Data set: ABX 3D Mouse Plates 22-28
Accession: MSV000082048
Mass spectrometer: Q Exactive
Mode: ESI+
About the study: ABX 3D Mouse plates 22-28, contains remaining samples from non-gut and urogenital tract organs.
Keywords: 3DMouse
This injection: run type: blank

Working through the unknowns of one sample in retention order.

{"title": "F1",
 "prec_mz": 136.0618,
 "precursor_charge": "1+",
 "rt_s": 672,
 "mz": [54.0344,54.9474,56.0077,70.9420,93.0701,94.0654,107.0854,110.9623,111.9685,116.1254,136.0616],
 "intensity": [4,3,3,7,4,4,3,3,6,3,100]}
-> Ion formula probably C5H6N5+.

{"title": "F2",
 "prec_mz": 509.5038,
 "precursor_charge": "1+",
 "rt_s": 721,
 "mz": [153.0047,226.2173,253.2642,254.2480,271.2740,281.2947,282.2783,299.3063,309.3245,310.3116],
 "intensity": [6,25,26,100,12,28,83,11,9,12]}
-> [M+H]+ of C32H64N2O2; a weak lead is N-[2-(tetradecanoylamino)ethyl]hexadecanamide, CCCCCCCCCCCCCCCC(=O)NCCNC(=O)CCCCCCCCCCCCC or something close to it. (p = 0.51).
Peaks: m/z 310.3116 C20H40NO+; m/z 309.3245 C20H41N2+; m/z 299.3063 C18H39N2O+; m/z 282.2783 C18H36NO+; m/z 281.2947 C18H37N2+; m/z 271.2740 C16H35N2O+; m/z 254.2480 C16H32NO+; m/z 253.2642 C16H33N2+; m/z 226.2173 C14H28NO+
Possible structures for C32H64N2O2 [M+H]+ (probability): N-[2-(tetradecanoylamino)ethyl]hexadecanamide, CCCCCCCCCCCCCCCC(=O)NCCNC(=O)CCCCCCCCCCCCC: 31%; none of these: 69%

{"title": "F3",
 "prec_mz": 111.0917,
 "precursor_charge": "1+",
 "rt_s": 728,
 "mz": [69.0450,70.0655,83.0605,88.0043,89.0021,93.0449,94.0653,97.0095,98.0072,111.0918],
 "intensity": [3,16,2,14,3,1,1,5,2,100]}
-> Ion formula C6H11N2+; adduct and structure open.

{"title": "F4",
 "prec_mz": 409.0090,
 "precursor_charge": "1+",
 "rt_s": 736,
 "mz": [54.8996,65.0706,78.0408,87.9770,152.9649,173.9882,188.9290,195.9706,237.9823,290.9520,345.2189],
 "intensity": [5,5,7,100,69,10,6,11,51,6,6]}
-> Reads as inorganic or metal-containing ion. (p = 0.80)

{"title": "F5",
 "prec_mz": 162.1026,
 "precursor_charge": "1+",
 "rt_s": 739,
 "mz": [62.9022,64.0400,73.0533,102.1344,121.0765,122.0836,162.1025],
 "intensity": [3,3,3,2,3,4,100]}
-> Ion formula probably C9H12N3+.

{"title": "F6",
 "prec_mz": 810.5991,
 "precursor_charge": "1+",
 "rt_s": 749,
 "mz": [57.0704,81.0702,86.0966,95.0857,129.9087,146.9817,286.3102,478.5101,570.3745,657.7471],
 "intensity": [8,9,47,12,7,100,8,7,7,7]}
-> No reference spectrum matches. No confident formula.

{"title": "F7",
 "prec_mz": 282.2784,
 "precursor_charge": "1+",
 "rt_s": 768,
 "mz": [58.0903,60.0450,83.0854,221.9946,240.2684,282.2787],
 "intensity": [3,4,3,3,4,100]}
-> Likely formula C18H35NO ([M+H]+, ion C18H36NO+). (p = 0.79).
Peaks: m/z 282.2787 C18H36NO+ precursor; m/z 240.2684 C16H34N+ (loss of C2H2O); m/z 83.0854 C6H11+; m/z 60.0450 C2H6NO+
Possible structures for C18H35NO [M+H]+ (probability): N-cyclohexadecylacetamide, CC(=O)NC1CCCCCCCCCCCCCCC1: 7%; none of these: 93%

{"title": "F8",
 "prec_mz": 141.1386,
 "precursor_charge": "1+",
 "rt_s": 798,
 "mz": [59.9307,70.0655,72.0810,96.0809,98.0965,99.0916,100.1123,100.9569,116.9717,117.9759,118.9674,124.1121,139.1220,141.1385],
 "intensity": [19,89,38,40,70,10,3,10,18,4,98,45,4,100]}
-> Likely formula C8H16N2 ([M+H]+, ion C8H17N2+). (p = 0.72).
Peaks: m/z 141.1385 C8H17N2+ precursor; m/z 124.1121 C8H14N+ (loss of NH3); m/z 99.0916 C5H11N2+ (loss of C3H6); m/z 98.0965 C6H12N+ (loss of C2H5N); m/z 96.0809 C6H10N+ (loss of C2H7N); m/z 72.0810 C4H10N+ (loss of C4H7N); m/z 70.0655 C4H8N+ (loss of C4H9N)

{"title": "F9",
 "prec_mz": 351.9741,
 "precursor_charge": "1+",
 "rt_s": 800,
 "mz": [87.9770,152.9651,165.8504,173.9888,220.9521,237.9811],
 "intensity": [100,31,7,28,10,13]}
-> Reads as inorganic or metal-containing ion. (p = 0.80)

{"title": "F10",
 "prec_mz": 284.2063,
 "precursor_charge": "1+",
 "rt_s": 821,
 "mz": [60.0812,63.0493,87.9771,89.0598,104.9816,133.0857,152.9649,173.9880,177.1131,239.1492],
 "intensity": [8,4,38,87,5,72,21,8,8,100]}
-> Likely formula C12H26O6 ([M+NH4]+, ion C12H30NO6+). (p = 0.89).
Peaks: m/z 239.1492 C10H23O6+ (loss of C2H7N); m/z 133.0857 C6H13O3+; m/z 89.0598 C4H9O2+
Possible structures for C12H26O6 [M+NH4]+ (probability): 3,6,9,12,15-Pentaoxaheptadecan-1-ol, CCOCCOCCOCCOCCOCCO: 32%; none of these: 68%

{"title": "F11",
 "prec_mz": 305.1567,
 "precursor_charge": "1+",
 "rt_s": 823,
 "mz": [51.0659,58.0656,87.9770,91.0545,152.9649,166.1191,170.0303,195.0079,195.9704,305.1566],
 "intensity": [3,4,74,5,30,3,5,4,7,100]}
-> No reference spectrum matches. No confident formula.

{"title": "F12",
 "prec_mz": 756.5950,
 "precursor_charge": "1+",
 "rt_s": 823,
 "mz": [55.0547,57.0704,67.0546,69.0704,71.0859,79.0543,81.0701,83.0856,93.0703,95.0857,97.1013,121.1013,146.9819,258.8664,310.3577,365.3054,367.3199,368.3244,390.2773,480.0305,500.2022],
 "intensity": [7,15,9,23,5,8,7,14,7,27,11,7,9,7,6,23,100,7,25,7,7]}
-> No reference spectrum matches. Tentative formulas, best first: C43H82NO9+, score 0.49.

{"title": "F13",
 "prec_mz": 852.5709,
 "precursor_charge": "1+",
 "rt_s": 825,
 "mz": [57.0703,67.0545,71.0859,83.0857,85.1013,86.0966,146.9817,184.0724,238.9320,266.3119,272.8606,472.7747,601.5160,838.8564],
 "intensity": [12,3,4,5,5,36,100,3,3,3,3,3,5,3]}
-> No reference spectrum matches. No confident formula.

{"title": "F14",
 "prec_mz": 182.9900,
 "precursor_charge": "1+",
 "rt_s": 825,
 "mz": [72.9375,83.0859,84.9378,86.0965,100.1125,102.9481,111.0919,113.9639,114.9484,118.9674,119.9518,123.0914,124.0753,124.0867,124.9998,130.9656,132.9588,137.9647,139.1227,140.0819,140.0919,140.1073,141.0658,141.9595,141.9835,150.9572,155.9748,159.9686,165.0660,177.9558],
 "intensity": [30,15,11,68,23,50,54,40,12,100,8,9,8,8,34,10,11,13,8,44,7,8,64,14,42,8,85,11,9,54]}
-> Reads as inorganic or metal-containing ion. (p = 0.80)

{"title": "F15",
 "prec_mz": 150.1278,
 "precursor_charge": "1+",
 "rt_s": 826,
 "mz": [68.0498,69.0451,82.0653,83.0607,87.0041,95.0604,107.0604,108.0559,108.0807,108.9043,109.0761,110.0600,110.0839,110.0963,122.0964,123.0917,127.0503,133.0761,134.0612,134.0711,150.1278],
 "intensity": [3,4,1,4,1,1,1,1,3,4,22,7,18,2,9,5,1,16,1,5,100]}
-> Ion formula C10H16N+; adduct and structure open.

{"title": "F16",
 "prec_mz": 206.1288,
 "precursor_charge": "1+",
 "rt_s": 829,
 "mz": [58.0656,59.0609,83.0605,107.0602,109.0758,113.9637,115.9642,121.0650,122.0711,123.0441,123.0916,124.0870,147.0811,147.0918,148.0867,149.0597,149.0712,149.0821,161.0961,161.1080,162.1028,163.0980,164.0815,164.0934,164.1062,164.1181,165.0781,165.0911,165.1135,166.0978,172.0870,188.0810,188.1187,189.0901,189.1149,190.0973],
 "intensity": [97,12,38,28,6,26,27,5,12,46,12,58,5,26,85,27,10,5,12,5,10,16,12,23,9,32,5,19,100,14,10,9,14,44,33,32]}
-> Ion formula probably C11H16N3O+. (p = 0.77).
Peaks: m/z 190.0973 C10H12N3O+ (loss of CH4); m/z 188.1187 C11H14N3+ (loss of H2O); m/z 172.0870 C10H10N3+ (loss of CH6O); m/z 166.0978 C8H12N3O+ (loss of C3H4); m/z 164.1181 C9H14N3+ (loss of C2H2O); m/z 164.1062 C10H14NO+ (loss of CH2N2); m/z 164.0815 C8H10N3O+ (loss of C3H6); m/z 162.1028 C9H12N3+ (loss of C2H4O); m/z 161.1080 C10H13N2+ (loss of CH3NO); m/z 149.0712 C8H9N2O+ (loss of C3H7N); m/z 148.0867 C8H10N3+ (loss of C3H6O); m/z 147.0918 C9H11N2+ (loss of C2H5NO); m/z 147.0811 C10H11O+ (loss of CH5N3); m/z 124.0870 C6H10N3+ (loss of C5H6O); m/z 123.0916 C7H11N2+ (loss of C4H5NO); m/z 122.0711 C6H8N3+ (loss of C5H8O); m/z 121.0650 C8H9O+ (loss of C3H7N3); m/z 109.0758 C6H9N2+ (loss of C5H7NO); m/z 107.0602 C6H7N2+ (loss of C5H9NO); m/z 83.0605 C4H7N2+; m/z 59.0609 C2H7N2+; m/z 58.0656 C3H8N+
